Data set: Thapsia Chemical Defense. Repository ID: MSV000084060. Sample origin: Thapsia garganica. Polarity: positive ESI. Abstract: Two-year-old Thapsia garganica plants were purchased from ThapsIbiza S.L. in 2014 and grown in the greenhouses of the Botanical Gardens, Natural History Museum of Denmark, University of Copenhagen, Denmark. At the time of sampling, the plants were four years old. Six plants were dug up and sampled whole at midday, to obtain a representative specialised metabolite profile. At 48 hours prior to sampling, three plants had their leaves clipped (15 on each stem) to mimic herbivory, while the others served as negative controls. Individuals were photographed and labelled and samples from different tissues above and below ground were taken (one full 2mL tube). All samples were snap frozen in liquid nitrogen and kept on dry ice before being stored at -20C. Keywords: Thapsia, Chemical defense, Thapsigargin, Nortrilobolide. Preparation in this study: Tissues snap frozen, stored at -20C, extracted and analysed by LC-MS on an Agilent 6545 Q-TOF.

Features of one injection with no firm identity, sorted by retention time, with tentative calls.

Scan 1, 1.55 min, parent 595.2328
121.1001 37 (C9H13+); 171.1154 45; 199.1470 230 (C15H19+); 205.1206 44; 211.1477 102 (C16H19+); 213.1633 152 (C16H21+); 217.1216 93 (C14H17O2+); 239.1432 139 (C17H19O+); 241.1579 61 (C17H21O+); 251.0692 230 (C16H11O3+); 271.1689 296 (C18H23O2+); 272.1716 43; 273.1849 767 (C18H25O2+); 274.1864 38; 285.1492 80 (C18H21O3+); 299.1634 120 (C19H23O3+); 313.1436 68 (C19H21O4+); 317.1754 90 (C19H25O4+); 327.1592 55 (C20H23O4+); 345.1712 46; 422.2004 153; 449.1824 37; 466.1889 198; 491.2184 50; 519.2112 48; 551.2410 769; 552.2421 50; 595.2328 1000 (C27H40NaO13+ (precursor))
Annotation: Best ion formula, uncertain: C27H40NaO13+. A better scan would help confirm this. Confidence 0.57.

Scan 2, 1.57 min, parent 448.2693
58.0660 38; 59.0724 141; 60.0808 40; 70.0738 38; 81.0680 44; 93.0685 62; 104.1058 80 (C5H14NO+); 109.1005 42 (C8H13+); 113.0227 184 (C5H5O3+); 132.0815 39; 139.0393 65 (C7H7O3+); 165.0545 201 (C9H9O3+); 173.1309 37; 175.0761 40; 188.0781 38; 190.0825 38; 192.0415 38; 193.0490 1000 (C10H9O4+); 196.0705 38; 219.0643 89 (C12H11O4+); 221.0427 39; 224.0677 261 (C11H12O5+•); 225.0741 39; 252.0616 326 (C12H12O6+•); 252.1236 327 (C13H18NO4+); 253.0696 105 (C12H13O6+); 253.1274 81; 311.1346 115 (C15H21NO6+•)
Annotation: Best ion formula, uncertain: C25H38NO6+. Confidence 0.78.

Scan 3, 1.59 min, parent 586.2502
145.0475 86; 180.0847 138; 215.1421 77 (C15H19O+); 241.0846 52 (C15H13O3+); 243.1745 53 (C17H23O+); 251.1055 56 (C17H15O2+); 276.2393 45; 283.1330 695 (C18H19O3+); 285.1474 389 (C18H21O3+); 301.1432 291 (C18H21O4+); 315.1600 238 (C19H23O4+); 317.1739 50 (C19H25O4+); 327.1595 50 (C20H23O4+); 329.1366 394 (C19H21O5+); 345.1699 48 (C20H25O5+); 357.1333 435; 361.1643 1000 (C20H25O6+); 375.1438 225 (C20H23O7+); 389.1597 783 (C21H25O7+); 390.1618 81; 407.1685 373 (C21H27O8+); 424.2009 95; 483.1886 80; 519.1807 46; 532.2588 62; 542.2608 66 (C26H40NO11+); 550.2724 52; 586.2496 482 (C27H40NO13+ (precursor))
Annotation: Best ion formula, uncertain: C27H40NO13+. Confidence 0.71.

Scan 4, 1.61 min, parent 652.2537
81.0689 65 (C6H9+); 137.1314 103 (C10H17+); 162.0218 43 (C5H8NO3S+); 179.0481 300; 181.0486 33 (C9H9O4+); 195.0645 31 (C10H11O4+); 209.0442 619 (C10H9O5+); 232.0514 44; 233.0585 31; 245.0603 49; 284.0586 157 (C12H14NO5S+); 285.1481 72; 307.0833 64 (C12H19O7S+); 308.0911 137; 312.0541 228; 315.1728 39; 345.1694 104; 369.0747 335 (C15H17N2O7S+); 420.1836 185; 441.0972 32 (C18H21N2O9S+); 444.2168 57; 448.1785 70; 505.1996 139 (C25H33N2O7S+); 515.1206 96 (C20H25N3O11S+•); 523.2112 629 (C25H35N2O8S+); 524.2126 30; 577.2211 236 (C28H37N2O9S+); 652.2540 1000 (C30H42N3O11S+ (precursor))
Annotation: Best ion formula, uncertain: C30H42N3O11S+. A better scan would help confirm this. Confidence 0.79.

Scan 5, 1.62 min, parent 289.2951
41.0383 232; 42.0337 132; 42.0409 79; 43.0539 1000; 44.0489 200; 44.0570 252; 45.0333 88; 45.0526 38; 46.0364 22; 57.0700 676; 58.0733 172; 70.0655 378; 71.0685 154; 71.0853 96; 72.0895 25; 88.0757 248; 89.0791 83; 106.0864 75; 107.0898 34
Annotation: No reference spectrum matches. Tentative formulas, best first: C15H37N4O+ (score 0.09, explains 64%). By mass alone: 88.0757 C4H10NO+, 71.0853 C5H11+, 70.0655 C4H8N+, 57.0700 C4H9+, 45.0333 C2H5O+, 44.0489 C2H6N+, 43.0539 C3H7+, 42.0337 C2H4N+, 41.0383 C3H5+.

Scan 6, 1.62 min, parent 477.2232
83.0505 12; 133.0626 36; 197.1327 62 (C15H17+); 211.1487 36 (C16H19+); 239.1444 13; 243.1395 11; 267.1357 18; 271.1693 188 (C18H23O2+); 285.1505 10; 295.1331 12; 299.1630 46 (C19H23O3+); 313.1438 25 (C19H21O4+); 314.1415 10; 317.1747 62 (C19H25O4+); 345.1691 122 (C20H25O5+); 353.1827 25; 371.1935 15; 399.1888 16 (C22H27N2O5+); 414.1913 78 (C23H28NO6+); 415.1950 17; 427.1866 18 (C23H27N2O6+); 431.2181 78 (C23H31N2O6+); 432.2065 47; 445.1931 13; 459.2132 118 (C24H31N2O7+); 460.1964 353 (C24H30NO8+); 461.1970 22; 477.2232 1000 (C24H33N2O8+ (precursor))
Annotation: Ion C24H33N2O8+, likely [M+H]+ of C24H32N2O8; structure open. Confidence 0.82.

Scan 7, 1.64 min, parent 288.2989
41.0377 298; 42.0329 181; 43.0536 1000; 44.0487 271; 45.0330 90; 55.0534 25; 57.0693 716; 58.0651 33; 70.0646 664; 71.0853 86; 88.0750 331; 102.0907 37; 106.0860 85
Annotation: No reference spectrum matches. No formula scored well. By mass alone: 88.0750 C4H10NO+, 71.0853 C5H11+, 70.0646 C4H8N+, 57.0693 C4H9+, 45.0330 C2H5O+, 44.0487 C2H6N+, 43.0536 C3H7+, 42.0329 C2H4N+, 41.0377 C3H5+.

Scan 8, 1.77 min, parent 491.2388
56.0493 100 (C3H6N+); 67.0536 98 (C5H7+); 81.0699 381 (C6H9+); 84.0442 319 (C4H6NO+); 95.0841 375; 101.0697 105; 105.0350 98; 107.0838 136; 109.0647 105 (C7H9O+); 109.1014 107 (C8H13+); 121.0279 169 (C7H5O2+); 130.0497 548 (C5H8NO3+); 137.0592 145 (C8H9O2+); 137.1328 368 (C10H17+); 139.0386 102 (C7H7O3+); 145.0999 115 (C11H13+); 147.0777 106; 149.0229 384 (C8H5O3+); 150.0294 112; 153.0536 98 (C8H9O3+); 166.0506 124; 175.0752 88 (C11H11O2+); 176.0093 91; 177.0178 97 (C9H5O4+); 181.0500 1000 (C9H9O4+); 207.1008 105 (C12H15O3+); 209.0444 418 (C10H9O5+); 233.0803 91 (C13H13O4+)
Annotation: Ion C25H35N2O8+, likely [M+H]+ of C25H34N2O8; structure open. Confidence 0.77.

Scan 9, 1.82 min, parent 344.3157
41.0376 82 (C3H5+); 43.0538 640 (C3H7+); 44.0484 51 (C2H6N+); 45.0332 57 (C2H5O+); 55.0528 46; 56.0491 279 (C3H6N+); 57.0696 546 (C4H9+); 71.0859 123 (C5H11+); 74.0595 1000 (C3H8NO+); 74.0928 40; 85.1007 78 (C6H13+); 88.0751 586 (C4H10NO+); 98.0603 26; 143.0845 21; 154.0753 22; 169.1004 101; 183.0689 28; 192.0927 26; 197.1322 24; 284.2929 29
Annotation: Ion C20H42NO3+, likely [M+H]+ of C20H41NO3; structure open. Confidence 0.82.

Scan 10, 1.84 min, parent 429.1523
91.0571 62; 95.0843 45; 112.9979 140; 135.0407 156 (C6H8NaO2+); 140.1057 132; 169.1123 46; 177.9873 141; 183.1116 64; 197.1327 190 (C15H17+); 199.1449 194; 200.0768 39; 261.0520 47; 267.0312 49; 267.1346 48 (C16H20NaO2+); 285.0215 50; 285.0738 28; 317.0985 1000 (C15H18NaO6+); 317.2107 26; 317.2673 92; 319.1894 31; 325.1365 54; 338.2621 55; 341.1668 215; 383.1681 34; 385.1634 411 (C20H26NaO6+); 385.2016 43; 385.7445 100; 386.3736 25
Annotation: Best ion formula, uncertain: C21H26NaO8+. Confidence 0.53.

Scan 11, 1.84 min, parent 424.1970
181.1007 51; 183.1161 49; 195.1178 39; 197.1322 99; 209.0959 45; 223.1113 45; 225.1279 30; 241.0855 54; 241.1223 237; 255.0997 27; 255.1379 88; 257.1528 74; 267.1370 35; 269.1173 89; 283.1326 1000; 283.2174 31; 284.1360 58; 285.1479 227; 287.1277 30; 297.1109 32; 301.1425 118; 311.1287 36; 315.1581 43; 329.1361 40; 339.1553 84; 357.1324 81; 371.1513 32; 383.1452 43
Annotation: Likely metal adduct ion. Confidence 0.78.

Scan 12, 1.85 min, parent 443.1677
57.0704 191 (C4H9+); 67.0545 112 (C5H7+); 81.0696 207 (C6H9+); 110.9739 120; 131.0858 163 (C10H11+); 131.1175 71; 143.0844 75 (C11H11+); 145.1004 231 (C11H13+); 151.0739 97; 155.0845 177 (C12H11+); 156.1084 200; 168.0914 147; 169.0985 245; 173.0949 141 (C12H13O+); 181.1003 186 (C14H13+); 182.1079 237 (C14H14+•); 183.1151 231; 187.0771 72; 197.1319 1000 (C15H17+); 211.1472 552 (C16H19+); 222.1358 98; 241.1558 74 (C15H22NaO+); 245.0757 165; 270.2775 125; 271.1656 114 (C16H24NaO2+); 339.1561 230 (C19H24NaO4+); 355.1524 96; 399.1786 259 (C21H28NaO6+)
Annotation: Best ion formula, uncertain: C22H28NaO8+. Confidence 0.76.

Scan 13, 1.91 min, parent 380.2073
197.1326 75 (C15H17+); 211.1475 80 (C16H19+); 239.1432 76 (C17H19O+); 257.1529 29; 271.1692 1000 (C18H23O2+); 272.1732 42; 299.1644 121 (C19H23O3+); 317.1746 236 (C19H25O4+); 345.1693 146 (C20H25O5+); 380.2065 178 (C20H30NO6+ (precursor))
Annotation: Ion C20H30NO6+, likely [M+NH4]+ of C20H26O6; structure open. Confidence 0.70.
Candidates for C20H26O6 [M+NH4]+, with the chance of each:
  C=CC1(C)CCC2C(C)(C)C3C=C(CC(=O)OC)C2(OC3=O)C1C(=O)O, p=0.16
  gibberellin A25, C=C1CC23CC1CCC2C1(C(=O)O)CCCC(C)(C(=O)O)C1C3C(=O)O, p=0.09
  C=C1CC23CC1CCC2C12CC(OC)C(O)C(C)(C(=O)O1)C2C3C(=O)O, p=0.07
  none of these, p=0.68

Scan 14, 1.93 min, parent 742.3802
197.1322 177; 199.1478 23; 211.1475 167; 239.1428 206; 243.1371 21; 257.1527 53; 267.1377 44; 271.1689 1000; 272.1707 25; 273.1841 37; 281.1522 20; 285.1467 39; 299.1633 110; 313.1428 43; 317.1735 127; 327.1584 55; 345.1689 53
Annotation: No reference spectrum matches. Tentative formulas, best first: C40H56NO12+ (score 0.24, explains 97%).

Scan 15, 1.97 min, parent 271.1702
133.1013 21; 157.1008 26; 159.0775 26; 169.0990 27; 170.1081 42; 181.1005 40; 188.0546 27; 196.1194 25; 197.1315 58 (C15H17+); 202.1652 25; 211.1478 1000 (C16H19+); 211.2216 30; 212.1522 90; 221.1341 26; 239.1421 114 (C17H19O+); 255.1590 37; 271.1674 397 (C18H23O2+ (precursor))
Annotation: Best ion formula, uncertain: C18H23O2+. Confidence 0.66.

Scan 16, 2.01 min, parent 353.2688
55.0532 38; 67.0544 93 (C5H7+); 81.0694 92 (C6H9+); 105.0683 38; 109.1007 112 (C8H13+); 121.1010 63 (C9H13+); 123.0808 54 (C8H11O+); 123.1164 60 (C9H15+); 135.1169 90 (C10H15+); 137.1334 73; 145.0990 44; 149.1325 118 (C11H17+); 159.1161 135 (C12H15+); 161.1310 55; 163.1476 89 (C12H19+); 173.1307 35; 175.1471 50 (C13H19+); 177.1624 80 (C13H21+); 187.1473 50 (C14H19+); 201.1647 37; 233.2256 42 (C17H29+); 243.2110 315 (C18H27+); 261.2204 1000 (C18H29O+); 261.2794 39; 279.2299 47 (C18H31O2+); 332.1769 85; 335.2565 137 (C21H35O3+); 353.2680 574 (C21H37O4+ (precursor))
Annotation: Tentatively the lipid MG 18:3 (C21H36O4, [M+H]+). Confidence 0.50.

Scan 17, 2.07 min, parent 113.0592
55.0177 1000 (C3H3O+); 55.0548 44 (C4H7+)
Annotation: Ion formula C6H9O2+; adduct and structure open. A better scan would help confirm this. Confidence 0.91.

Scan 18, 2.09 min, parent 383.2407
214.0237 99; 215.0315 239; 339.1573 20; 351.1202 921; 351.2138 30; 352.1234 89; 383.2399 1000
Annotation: Ion formula C19H36NaO6+; adduct and structure open. Another ion of the same compound would help confirm this. Much of the strong signal is not assigned to this ion.

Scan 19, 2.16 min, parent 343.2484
57.0327 25 (C3H5O+); 57.0695 25 (C4H9+); 71.0489 15 (C4H7O+); 75.0433 14 (C3H7O2+); 81.0688 44 (C6H9+); 83.0843 26; 93.0694 124 (C7H9+); 95.0842 15; 97.1004 16 (C7H13+); 107.0854 21 (C8H11+); 109.1008 56 (C8H13+); 111.1159 14 (C8H15+); 115.0731 14; 123.1171 15 (C9H15+); 129.0886 14; 133.1005 17 (C10H13+); 151.1095 16; 153.1277 28 (C10H17O+); 193.0487 111; 205.0479 32; 205.1938 35 (C15H25+); 223.2052 70 (C15H27O+); 233.1921 27; 251.2027 33; 253.1196 16; 269.2119 251 (C16H29O3+); 325.2389 73; 343.2480 1000 (C19H35O5+ (precursor))
Annotation: Ion C19H35O5+, likely [M+H]+ of C19H34O5; structure open. A better scan would help confirm this. Confidence 0.81.
